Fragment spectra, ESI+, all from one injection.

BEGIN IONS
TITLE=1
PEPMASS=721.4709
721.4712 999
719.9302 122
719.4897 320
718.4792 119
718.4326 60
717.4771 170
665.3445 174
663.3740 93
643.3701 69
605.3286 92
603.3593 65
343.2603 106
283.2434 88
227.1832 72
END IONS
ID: No confident formula. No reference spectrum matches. Observed at 6.5 min.

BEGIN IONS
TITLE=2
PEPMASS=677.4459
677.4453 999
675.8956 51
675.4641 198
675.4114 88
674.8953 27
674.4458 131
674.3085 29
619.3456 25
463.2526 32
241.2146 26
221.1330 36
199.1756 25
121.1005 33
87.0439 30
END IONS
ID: Fragments with one fitting formula: 121.1005 C9H13+, 87.0439 C4H7O2+. No confident formula. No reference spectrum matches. Observed at 6.5 min.

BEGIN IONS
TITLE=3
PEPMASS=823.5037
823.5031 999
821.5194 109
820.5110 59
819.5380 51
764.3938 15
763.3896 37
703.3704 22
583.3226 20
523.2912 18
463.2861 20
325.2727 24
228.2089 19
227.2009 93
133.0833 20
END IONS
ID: Tentative composition C39H76NaO16+. This ion alone may not settle the call. Observed at 6.6 min.

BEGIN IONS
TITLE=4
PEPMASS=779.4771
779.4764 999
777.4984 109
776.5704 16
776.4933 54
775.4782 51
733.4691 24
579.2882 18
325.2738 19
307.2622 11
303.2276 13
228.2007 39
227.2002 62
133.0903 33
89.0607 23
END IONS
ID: Mass differences fit CH2O2 to 733.4691. No confident formula. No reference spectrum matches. Observed at 6.6 min.

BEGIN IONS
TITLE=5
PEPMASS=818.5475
818.5506 442 precursor
814.4979 40
763.3974 48
643.3600 43
583.3228 41
523.3002 43
253.2168 58 C16H29O2+
228.2040 74
227.2006 999 C14H27O2+
199.1696 85 C12H23O2+
185.1164 45 C10H17O3+
184.0732 76
133.0883 53
89.0594 65 C4H9O2+
END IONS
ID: Ion C39H80NO16+, likely [M+NH4]+ of C39H76O16; structure open. A better scan would help confirm this. Observed at 6.6 min.
Candidates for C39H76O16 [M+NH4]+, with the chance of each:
  0.30 CCCCCCCCCCCC(=O)OCCOCCOCCOCCOCCOCCOCCOCCOCCOCCOCCOCCOCC(=O)OC
  0.18 CCCCCCCCCCCC(=O)OCCOCCOCCOCCOCCOCCOCCOCCOCCOCCOCCOCCOCCC(=O)O
  0.52 not listed

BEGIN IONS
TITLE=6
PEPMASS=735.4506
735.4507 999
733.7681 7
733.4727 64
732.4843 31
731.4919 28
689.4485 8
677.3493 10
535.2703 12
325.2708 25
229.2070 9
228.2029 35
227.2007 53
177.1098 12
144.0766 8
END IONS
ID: Tentative composition C35H68NaO14+. This ion alone may not settle the call. Observed at 6.6 min.

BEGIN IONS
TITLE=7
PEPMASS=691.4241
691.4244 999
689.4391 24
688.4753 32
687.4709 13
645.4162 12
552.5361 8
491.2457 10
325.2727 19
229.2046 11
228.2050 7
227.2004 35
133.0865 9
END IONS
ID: Tentative composition C33H64NaO13+. This ion alone may not settle the call. Observed at 6.6 min.

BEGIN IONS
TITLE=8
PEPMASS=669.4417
667.3684 477
666.3993 43
608.3495 49
607.3481 139
548.3273 35
547.3225 46
488.3066 34
487.3058 62 C22H47O11+
326.2785 34
325.2708 126 C20H37O3+
307.2639 34
229.2049 36
228.2030 151
227.1999 999 C14H27O2+
END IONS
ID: Ion C33H65O13+, likely [M+H]+ of C33H64O13; structure open. Observed at 6.6 min.
Candidates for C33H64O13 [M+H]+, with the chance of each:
  0.34 CCCCCCCCCCCC(=O)OCCOCCOCCOCCOCCOCCOCCOCCOCCOCCC(=O)O
  0.23 CCCCCCCCCCCC(=O)OCCOCCOCCOCCOCCOCCOCCOCCOCCOCC(=O)OC
  0.43 not listed

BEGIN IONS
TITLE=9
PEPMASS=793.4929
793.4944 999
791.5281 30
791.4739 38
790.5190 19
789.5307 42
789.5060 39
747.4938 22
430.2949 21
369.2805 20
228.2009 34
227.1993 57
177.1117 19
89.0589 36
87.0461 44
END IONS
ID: Composition C38H74NaO15+; not identified further. This ion alone may not settle the call. Observed at 6.6 min.

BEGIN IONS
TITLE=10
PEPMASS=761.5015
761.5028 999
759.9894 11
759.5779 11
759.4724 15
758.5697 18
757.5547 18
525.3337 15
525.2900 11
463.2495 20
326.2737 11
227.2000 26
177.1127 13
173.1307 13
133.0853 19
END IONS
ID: Tentative composition C40H73O13+. A better scan would help confirm this. Observed at 6.7 min.

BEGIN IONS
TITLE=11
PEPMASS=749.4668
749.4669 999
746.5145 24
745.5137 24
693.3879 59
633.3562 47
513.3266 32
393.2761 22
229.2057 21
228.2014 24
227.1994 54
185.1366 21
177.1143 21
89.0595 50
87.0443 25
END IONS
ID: Composition C36H70NaO14+; not identified further. This ion alone may not settle the call. Observed at 6.7 min.

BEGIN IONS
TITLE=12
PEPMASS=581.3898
579.3506 71
578.3611 31
577.8596 21
522.3149 24
521.3112 60
461.2865 70
401.2657 30
325.2736 28
255.2290 36
228.2040 151
227.1996 999 C14H27O2+
135.1158 25
133.0837 39
89.0595 43 C4H9O2+
END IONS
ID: [M+H]+ of C29H56O11; a weak lead is CCCCCCCCCCCC(=O)OCCOCCOCCOCCOCCOCCOCCOCCC(=O)O or something close to it. Observed at 6.7 min.
Candidates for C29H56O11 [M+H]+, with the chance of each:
  0.35 CCCCCCCCCCCC(=O)OCCOCCOCCOCCOCCOCCOCCOCCC(=O)O
  0.14 CCCCCCCCCCCC(=O)OCCOCCOCCOCCOCCOCCOCCOCC(=O)OC
  0.51 not listed

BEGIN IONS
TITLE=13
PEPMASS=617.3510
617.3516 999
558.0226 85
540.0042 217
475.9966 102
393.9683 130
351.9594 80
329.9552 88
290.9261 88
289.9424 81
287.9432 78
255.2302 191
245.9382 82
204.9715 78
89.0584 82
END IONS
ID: Tentative composition C31H53O12+. This ion alone may not settle the call. Observed at 6.7 min.

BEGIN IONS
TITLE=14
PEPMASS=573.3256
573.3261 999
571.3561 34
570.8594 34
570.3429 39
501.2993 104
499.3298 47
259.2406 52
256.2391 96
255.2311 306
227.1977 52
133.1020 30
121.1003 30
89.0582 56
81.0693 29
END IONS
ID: Fragments with one fitting formula: 121.1003 C9H13+, 89.0582 C4H9O2+, 81.0693 C6H9+. Possible markers: 89.0582 (polyethylene glycol unit). No confident formula. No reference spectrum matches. Observed at 6.7 min.

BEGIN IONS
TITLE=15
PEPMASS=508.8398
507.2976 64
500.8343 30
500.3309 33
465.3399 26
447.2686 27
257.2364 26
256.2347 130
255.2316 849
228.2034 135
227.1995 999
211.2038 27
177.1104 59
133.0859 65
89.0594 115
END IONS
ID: Fragments with one fitting formula: 133.0859 C6H13O3+, 89.0594 C4H9O2+. No confident formula. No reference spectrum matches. Observed at 6.7 min.

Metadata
Sample origin: Homo sapiens
Instrument: maXis impact HD
Extract: 90% ethanol-water
Method: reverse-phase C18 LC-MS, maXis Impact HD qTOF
Material: stool (fecal swab)
Study: American Gut Phase 1 - Metabolomics
